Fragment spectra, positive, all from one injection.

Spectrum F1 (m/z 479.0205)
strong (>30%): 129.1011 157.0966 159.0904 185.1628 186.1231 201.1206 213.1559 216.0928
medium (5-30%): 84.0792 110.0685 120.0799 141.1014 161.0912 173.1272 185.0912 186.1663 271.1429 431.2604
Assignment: Small ions: 84.0792 C5H10N+. Possible markers: 84.0792 (lysine or pipecolate immonium). Observed at 202 s.

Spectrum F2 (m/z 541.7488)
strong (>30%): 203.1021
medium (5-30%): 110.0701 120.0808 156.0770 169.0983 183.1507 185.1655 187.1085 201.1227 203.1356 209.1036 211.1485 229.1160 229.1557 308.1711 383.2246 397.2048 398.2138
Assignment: No annotation. Observed at 207 s.

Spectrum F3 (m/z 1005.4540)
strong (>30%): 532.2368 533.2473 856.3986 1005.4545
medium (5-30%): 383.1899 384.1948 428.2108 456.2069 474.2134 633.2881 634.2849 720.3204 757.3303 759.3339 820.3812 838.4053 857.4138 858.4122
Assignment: Ion formula probably C46H66N10NaO14+. Another ion of the same compound would help confirm this. Observed at 211 s.

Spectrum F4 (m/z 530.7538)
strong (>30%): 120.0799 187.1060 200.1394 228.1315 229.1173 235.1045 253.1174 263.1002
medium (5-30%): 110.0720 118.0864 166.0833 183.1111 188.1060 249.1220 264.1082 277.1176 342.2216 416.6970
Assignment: Small ions: 118.0864 C5H12NO2+. Observed at 201 s.

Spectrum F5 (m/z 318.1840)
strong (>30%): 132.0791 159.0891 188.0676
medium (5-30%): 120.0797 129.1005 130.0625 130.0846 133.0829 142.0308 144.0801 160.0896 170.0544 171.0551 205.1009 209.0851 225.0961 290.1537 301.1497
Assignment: Small ions: 144.0801 C10H10N+. Observed at 212 s.

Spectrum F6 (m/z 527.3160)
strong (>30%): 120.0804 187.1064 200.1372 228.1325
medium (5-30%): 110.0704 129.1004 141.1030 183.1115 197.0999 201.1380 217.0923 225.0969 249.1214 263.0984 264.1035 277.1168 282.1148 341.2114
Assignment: Ion formula probably C24H43N6O7+. (p = 0.69). Observed at 202 s.
Assigned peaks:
  110.0704: C5H8N3+
  183.1115: C9H15N2O2+
  187.1064: C8H15N2O3+
  217.0923: C7H13N4O4+
  228.1325: C10H18N3O3+
  249.1214: C13H17N2O3+
  263.0984: C8H15N4O6+

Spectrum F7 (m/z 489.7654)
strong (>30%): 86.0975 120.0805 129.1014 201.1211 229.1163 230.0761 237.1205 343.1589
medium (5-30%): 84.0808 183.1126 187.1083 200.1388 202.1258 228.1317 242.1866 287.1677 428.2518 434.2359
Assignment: Small ions: 84.0808 C5H10N+. Observed at 203 s.

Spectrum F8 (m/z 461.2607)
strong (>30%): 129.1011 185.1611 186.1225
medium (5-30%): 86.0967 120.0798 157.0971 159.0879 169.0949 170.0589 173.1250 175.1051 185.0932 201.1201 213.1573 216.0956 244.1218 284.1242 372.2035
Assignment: Small ions: 86.0967 C5H12N+. Possible markers: 86.0967 (leucine or isoleucine immonium). Observed at 201 s.

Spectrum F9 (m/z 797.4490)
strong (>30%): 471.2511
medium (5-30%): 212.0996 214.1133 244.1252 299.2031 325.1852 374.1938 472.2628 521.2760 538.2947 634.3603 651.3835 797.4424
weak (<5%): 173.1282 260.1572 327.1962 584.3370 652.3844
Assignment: Ion formula probably C35H61N10O11+. (p = 0.75). Observed at 217 s.
Assigned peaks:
  173.1282: C8H17N2O2+
  797.4424: C35H61N10O11+ (precursor)

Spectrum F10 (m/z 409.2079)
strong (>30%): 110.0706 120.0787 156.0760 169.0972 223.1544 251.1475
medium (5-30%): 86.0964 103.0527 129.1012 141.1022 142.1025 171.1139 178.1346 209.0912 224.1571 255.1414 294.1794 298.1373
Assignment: Small ions: 86.0964 C5H12N+. Observed at 201 s.

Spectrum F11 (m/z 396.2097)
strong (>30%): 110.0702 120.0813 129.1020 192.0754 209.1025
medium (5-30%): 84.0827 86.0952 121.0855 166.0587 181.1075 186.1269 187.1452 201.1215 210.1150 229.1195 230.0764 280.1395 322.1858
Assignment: Small ions: 86.0952 C5H12N+. Observed at 199 s.

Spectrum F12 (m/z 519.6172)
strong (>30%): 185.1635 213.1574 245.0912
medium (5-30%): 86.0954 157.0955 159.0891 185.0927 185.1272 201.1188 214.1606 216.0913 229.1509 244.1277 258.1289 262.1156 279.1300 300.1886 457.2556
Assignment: Small ions: 86.0954 C5H12N+. Observed at 200 s.

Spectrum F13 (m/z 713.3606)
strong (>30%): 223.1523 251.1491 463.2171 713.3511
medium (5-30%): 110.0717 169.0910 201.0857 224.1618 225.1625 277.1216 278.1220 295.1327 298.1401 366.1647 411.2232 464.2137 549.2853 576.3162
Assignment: Not annotated. Observed at 207 s.

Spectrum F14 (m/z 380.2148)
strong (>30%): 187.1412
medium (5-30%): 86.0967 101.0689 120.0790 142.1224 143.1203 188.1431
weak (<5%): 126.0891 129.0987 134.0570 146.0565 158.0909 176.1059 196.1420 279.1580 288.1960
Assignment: The ion is C19H30N3O5+. Much of the strong signal is not assigned to this ion. Observed at 218 s.

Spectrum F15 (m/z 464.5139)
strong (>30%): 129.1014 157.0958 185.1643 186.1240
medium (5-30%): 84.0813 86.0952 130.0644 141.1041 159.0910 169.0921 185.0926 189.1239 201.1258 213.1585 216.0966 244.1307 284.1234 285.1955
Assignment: Small ions: 130.0644 C9H8N+, 86.0952 C5H12N+, 84.0813 C5H10N+. Possible markers: 86.0952 (leucine or isoleucine immonium), 84.0813 (lysine or pipecolate immonium). Observed at 208 s.

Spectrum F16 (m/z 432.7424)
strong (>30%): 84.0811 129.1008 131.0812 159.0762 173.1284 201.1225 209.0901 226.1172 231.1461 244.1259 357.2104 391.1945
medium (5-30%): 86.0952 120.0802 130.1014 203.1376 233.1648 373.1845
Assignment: Small ions: 86.0952 C5H12N+, 84.0811 C5H10N+. Possible markers: 86.0952 (leucine or isoleucine immonium), 84.0811 (lysine or pipecolate immonium). Observed at 222 s.

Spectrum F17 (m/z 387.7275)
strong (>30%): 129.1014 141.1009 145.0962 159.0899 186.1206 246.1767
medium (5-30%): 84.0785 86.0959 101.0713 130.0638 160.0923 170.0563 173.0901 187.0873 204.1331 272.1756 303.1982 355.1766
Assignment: Small ions: 101.0713 C4H9N2O+, 86.0959 C5H12N+. Observed at 219 s.

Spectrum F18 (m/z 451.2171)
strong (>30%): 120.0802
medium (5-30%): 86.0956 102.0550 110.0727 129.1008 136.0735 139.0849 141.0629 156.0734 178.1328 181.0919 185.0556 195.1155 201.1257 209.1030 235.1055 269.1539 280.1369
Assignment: Small ions: 102.0550 C4H8NO2+, 86.0956 C5H12N+. Observed at 200 s.

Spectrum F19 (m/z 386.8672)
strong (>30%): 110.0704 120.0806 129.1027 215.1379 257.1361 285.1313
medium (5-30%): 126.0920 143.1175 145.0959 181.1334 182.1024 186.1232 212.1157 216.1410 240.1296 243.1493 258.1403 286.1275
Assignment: Small ions: 145.0959 C6H13N2O2+, 129.1027 C6H13N2O+, 126.0920 C7H12NO+. Observed at 208 s.

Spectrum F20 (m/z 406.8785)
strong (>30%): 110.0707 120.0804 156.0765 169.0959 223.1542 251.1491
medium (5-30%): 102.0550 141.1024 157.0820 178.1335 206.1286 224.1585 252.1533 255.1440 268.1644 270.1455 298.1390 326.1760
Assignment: Small ions: 141.1024 C7H13N2O+, 102.0550 C4H8NO2+. Observed at 202 s.

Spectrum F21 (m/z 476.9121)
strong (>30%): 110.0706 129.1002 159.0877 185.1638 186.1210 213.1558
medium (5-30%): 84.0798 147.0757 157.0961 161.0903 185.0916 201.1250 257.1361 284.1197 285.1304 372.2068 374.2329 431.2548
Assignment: Small ions: 161.0903 C6H13N2O3+, 84.0798 C5H10N+. Possible markers: 84.0798 (lysine or pipecolate immonium). Observed at 202 s.

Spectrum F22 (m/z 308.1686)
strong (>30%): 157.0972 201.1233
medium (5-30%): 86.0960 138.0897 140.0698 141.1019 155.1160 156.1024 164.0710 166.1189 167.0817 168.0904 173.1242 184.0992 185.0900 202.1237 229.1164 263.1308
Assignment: Small ions: 156.1024 C8H14NO2+, 86.0960 C5H12N+. Observed at 214 s.

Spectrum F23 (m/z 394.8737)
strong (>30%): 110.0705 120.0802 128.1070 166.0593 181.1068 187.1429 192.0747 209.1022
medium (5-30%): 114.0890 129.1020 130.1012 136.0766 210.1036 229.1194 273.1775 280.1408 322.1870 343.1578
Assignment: No annotation. Observed at 199 s.

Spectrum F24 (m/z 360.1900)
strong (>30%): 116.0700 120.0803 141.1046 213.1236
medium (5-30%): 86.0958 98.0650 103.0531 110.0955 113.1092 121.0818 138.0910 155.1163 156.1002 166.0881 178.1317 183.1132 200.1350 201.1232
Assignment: Small ions: 116.0700 C5H10NO2+, 86.0958 C5H12N+. Possible markers: 86.0958 (leucine or isoleucine immonium). Observed at 201 s.

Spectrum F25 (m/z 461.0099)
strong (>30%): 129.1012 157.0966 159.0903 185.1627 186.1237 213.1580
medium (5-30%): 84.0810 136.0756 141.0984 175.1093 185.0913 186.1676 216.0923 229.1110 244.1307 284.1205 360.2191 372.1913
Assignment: Small ions: 84.0810 C5H10N+. Possible markers: 84.0810 (lysine or pipecolate immonium). Observed at 199 s.

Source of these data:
Listed for the study as a whole: Homo sapiens, Bacteria
Mass spectrometer: Orbitrap Fusion
Preparation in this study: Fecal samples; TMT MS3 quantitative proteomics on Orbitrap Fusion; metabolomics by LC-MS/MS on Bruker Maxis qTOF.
Data set: UC Severity Multiomics MSV000082094
